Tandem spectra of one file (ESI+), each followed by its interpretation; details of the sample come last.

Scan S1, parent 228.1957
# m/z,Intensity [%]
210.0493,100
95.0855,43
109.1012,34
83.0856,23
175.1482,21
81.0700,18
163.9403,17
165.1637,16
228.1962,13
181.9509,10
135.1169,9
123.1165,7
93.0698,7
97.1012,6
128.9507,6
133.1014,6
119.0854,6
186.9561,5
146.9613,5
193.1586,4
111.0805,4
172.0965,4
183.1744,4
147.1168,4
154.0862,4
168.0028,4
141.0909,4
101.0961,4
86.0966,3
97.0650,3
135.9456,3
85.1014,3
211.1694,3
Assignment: Composition C13H26NO2+; not identified further. Retention 9.4 min.

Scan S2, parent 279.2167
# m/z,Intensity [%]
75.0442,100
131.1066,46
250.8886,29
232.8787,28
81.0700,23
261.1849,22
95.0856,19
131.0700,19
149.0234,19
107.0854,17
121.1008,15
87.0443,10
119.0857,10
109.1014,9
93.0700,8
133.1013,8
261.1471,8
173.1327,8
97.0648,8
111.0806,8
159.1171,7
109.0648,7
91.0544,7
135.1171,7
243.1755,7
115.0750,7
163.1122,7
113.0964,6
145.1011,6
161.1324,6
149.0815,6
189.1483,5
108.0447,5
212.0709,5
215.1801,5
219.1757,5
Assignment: Ion C14H31O5+, likely [M+H]+ of C14H30O5; structure open. Likely class: Organooxygen compounds. A better scan would help confirm this. Retention 9.4 min.
Structure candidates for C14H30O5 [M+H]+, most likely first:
  2-[2-[2-(2-hexoxyethoxy)ethoxy]ethoxy]ethanol, CCCCCCOCCOCCOCCOCCO (in silico), p=0.10
  2-[2-[2-[2-(4-methylpentoxy)ethoxy]ethoxy]ethoxy]ethanol, CC(C)CCCOCCOCCOCCOCCO, p=0.08
  2-[2-[2-[2-(3-methylpentoxy)ethoxy]ethoxy]ethoxy]ethanol, CCC(C)CCOCCOCCOCCOCCO, p=0.04
  none of these, p=0.78

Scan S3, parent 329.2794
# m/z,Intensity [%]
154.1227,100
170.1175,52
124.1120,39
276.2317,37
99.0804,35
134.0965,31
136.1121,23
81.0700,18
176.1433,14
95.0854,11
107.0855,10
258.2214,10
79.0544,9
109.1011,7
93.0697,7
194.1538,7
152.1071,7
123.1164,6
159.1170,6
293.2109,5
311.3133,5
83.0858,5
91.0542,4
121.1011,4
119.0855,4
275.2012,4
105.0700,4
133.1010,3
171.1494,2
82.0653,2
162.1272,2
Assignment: Assigned ions: 276.2317 C18H30NO+, 170.1175 C9H16NO2+, 154.1227 C9H16NO+, 124.1120 C8H14N+. Ion formula probably C18H37N2O3+. Retention 9.5 min.

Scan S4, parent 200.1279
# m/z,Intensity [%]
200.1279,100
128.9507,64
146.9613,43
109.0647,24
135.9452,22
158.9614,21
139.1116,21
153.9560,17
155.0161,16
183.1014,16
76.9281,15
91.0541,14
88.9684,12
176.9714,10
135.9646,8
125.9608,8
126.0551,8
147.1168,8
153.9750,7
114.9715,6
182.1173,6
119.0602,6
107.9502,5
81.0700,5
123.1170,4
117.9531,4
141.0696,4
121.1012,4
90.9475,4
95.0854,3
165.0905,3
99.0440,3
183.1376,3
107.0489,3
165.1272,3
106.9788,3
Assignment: Neutral losses: NH3 to 183.1014, C3H9NO2 to 109.0647. Composition C10H18NO3+; not identified further. Much of the strong signal is not assigned to this ion. Retention 9.5 min.

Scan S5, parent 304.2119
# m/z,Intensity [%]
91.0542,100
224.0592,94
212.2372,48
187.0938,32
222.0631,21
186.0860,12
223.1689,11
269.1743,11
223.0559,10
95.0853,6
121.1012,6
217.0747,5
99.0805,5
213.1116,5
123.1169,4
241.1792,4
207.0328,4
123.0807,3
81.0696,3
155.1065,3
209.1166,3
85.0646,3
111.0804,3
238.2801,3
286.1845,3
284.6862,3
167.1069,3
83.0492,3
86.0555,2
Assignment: Neutral losses: H2O + NH3 to 269.1743. Ion formula probably C15H30NO5+. The call may need more than this one scan. Retention 9.6 min.

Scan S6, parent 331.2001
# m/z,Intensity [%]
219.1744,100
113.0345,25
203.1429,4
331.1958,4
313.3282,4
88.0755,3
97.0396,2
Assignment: Small ions: 113.0345 C4H5N2O2+. Candidate ion formulas, none certain: C19H27N2O3+ (score 0.29, explains 93%). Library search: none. Retention 9.6 min.

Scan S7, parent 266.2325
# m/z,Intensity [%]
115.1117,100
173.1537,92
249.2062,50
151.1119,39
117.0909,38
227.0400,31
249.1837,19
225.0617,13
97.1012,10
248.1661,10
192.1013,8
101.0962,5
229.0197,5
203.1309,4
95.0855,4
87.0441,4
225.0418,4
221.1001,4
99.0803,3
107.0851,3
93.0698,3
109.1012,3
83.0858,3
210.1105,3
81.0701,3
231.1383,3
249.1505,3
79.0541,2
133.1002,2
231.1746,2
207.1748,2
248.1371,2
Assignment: Neutral losses: NH3 to 249.2062. Tentatively Tri(propylene glycol) butyl ether, CCCCOCC(C)OCC(C)OCC(C)O (C13H28O4, [M+NH4]+). Retention 9.6 min.
Structure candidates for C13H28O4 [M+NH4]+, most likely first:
  Tri(propylene glycol) butyl ether, CCCCOCC(C)OCC(C)OCC(C)O, p=0.67
  3-[3-(3-butoxypropoxy)propoxy]propan-1-ol, CCCCOCCCOCCCOCCCO, p=0.08
  none of these, p=0.25

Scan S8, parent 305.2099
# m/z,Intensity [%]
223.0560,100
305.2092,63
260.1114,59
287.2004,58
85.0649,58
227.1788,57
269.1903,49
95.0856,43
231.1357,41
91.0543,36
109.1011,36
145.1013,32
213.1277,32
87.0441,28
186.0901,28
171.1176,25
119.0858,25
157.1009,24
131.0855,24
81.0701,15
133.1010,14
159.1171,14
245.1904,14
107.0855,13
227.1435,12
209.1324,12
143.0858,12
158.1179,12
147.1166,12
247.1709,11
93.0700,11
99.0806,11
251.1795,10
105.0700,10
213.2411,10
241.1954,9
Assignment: Neutral losses: H2O to 287.2004. Ion formula probably C19H29O3+. Retention 9.7 min.
Structure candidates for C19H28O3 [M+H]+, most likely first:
  11-Ketoandrosterone, CC12CC(=O)C3C(CCC4CC(O)CCC43C)C1CCC2=O, p=0.30
  none of these, p=0.70

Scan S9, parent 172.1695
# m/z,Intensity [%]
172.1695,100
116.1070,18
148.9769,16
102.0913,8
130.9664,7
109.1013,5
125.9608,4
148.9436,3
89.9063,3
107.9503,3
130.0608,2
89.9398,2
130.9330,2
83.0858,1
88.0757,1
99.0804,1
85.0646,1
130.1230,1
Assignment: Neutral losses: C4H8 to 116.1070. Main product ions: 116.1070 C6H14NO+, 109.1013 C8H13+, 102.0913 C5H12NO+. Ion C10H22NO+, likely [M+H]+ of C10H21NO; structure open. Retention 9.7 min.

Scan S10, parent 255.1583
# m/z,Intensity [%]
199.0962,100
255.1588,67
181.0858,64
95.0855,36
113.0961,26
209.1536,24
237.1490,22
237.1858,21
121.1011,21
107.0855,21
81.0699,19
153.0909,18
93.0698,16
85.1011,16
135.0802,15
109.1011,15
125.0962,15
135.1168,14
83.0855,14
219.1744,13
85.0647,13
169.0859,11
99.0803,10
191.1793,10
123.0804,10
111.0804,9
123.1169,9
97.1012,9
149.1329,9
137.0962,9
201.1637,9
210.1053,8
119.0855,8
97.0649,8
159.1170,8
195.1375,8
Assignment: Neutral losses: CH2O2 to 209.1536, C4H8 to 199.0962, C6H10O4 to 109.1011. Ion formula probably C14H23O4+. A better scan would help confirm this. Retention 9.8 min.

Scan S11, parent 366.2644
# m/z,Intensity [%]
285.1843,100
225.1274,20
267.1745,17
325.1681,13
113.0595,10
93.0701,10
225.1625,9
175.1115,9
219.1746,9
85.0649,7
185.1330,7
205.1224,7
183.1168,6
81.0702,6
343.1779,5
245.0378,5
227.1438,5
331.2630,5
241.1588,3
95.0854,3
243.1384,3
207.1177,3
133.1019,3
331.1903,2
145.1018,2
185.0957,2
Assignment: Ion formula probably C21H36NO4+. Retention 9.8 min.

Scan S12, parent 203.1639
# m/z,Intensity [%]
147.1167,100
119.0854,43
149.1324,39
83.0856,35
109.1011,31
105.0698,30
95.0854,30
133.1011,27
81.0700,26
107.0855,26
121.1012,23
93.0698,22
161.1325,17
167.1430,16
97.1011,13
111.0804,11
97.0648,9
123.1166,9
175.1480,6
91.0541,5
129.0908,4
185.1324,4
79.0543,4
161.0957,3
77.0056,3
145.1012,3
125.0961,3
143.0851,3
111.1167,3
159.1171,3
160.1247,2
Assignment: Neutral losses: 2 H2O to 167.1430, 3 H2O to 149.1324. Ion C11H23O3+, likely [M+H]+ of C11H22O3; structure open. Retention 9.9 min.
Structure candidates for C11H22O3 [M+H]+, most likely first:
  11-hydroxyundecanoic acid, O=C(O)CCCCCCCCCCO, p=0.41
  none of these, p=0.59

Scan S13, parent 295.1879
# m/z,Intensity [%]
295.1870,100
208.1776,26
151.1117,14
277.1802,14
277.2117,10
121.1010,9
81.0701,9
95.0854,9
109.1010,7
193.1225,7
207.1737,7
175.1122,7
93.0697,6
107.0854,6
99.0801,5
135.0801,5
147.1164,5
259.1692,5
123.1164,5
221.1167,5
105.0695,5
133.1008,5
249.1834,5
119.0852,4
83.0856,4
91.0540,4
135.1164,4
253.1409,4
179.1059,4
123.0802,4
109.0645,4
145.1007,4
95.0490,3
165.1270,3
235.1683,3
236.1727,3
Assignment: Neutral losses: C3H6 to 253.1409, CH2O2 to 249.1834. Small ions: 123.1164 C9H15+, 109.1010 C8H13+, 95.0854 C7H11+, 93.0697 C7H9+, 91.0540 C7H7+, 83.0856 C6H11+, 81.0701 C6H9+. No confident formula. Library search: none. Retention 9.9 min.

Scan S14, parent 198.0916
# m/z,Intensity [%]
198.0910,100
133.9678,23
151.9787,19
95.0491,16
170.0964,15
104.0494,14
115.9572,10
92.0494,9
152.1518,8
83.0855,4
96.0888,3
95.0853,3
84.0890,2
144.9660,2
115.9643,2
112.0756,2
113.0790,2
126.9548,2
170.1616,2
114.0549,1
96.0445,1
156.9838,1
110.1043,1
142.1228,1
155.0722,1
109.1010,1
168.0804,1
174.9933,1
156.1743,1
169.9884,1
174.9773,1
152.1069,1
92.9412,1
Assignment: Neutral losses: CO to 170.0964. Ion formula probably C13H12NO+. May be an in-source fragment. Retention 9.9 min.

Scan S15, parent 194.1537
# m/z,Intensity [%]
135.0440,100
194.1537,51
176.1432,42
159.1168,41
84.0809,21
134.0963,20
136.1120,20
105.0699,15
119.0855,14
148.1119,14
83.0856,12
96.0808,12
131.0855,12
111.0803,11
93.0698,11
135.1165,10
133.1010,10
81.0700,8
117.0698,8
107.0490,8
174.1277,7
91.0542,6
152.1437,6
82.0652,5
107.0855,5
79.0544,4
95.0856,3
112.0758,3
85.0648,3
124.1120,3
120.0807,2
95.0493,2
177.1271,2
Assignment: Neutral losses: H2O to 176.1432, H2O + NH3 to 159.1168, C2H6O to 148.1119. Ion C12H20NO+, likely [M+H]+ of C12H19NO; structure open. Retention 10.0 min.
